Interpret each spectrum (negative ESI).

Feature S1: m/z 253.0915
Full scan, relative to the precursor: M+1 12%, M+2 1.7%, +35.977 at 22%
strong (>30%): 71.0134 [C3H3O2-] 59.0139 [C2H3O2-]
medium (5-30%): 55.0175
Annotation: Best ion formula, uncertain: C9H17O8-. (p = 0.72). Observed at 289 s. Collision energy 30.
Candidates, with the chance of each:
  32% 2-(alpha-galactosyl)glycerol, OCC(CO)OC1OC(CO)C(O)C(O)C1O as [M-H]-
  9% Eleutheroside C, CCOC1OC(CO)C(O)C(O)C1O as [M+HCOO]-
  59% something else

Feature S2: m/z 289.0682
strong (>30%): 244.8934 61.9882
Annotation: Best ion formula, uncertain: C9H18ClO8-. Another ion of the same compound would help confirm this. Some main peaks are unassigned, so the spectrum may be mixed. Observed at 289 s. Collision energy 30.

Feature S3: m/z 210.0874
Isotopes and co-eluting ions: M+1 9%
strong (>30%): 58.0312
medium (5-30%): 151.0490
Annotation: Best ion formula, uncertain: C9H12N3O3-. This scan alone may not settle the call. Observed at 289 s. Collision energy 30.

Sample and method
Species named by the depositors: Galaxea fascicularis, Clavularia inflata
MS platform: ABI Sciex 6600 TripleTOF
Study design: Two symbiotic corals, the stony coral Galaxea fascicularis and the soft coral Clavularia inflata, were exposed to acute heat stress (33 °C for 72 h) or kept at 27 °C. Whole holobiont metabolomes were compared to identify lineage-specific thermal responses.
Sample: time: 72 h; treatment: heat stress (33 °C); method: HILIC, negative mode; material: whole coral holobiont
Dataset: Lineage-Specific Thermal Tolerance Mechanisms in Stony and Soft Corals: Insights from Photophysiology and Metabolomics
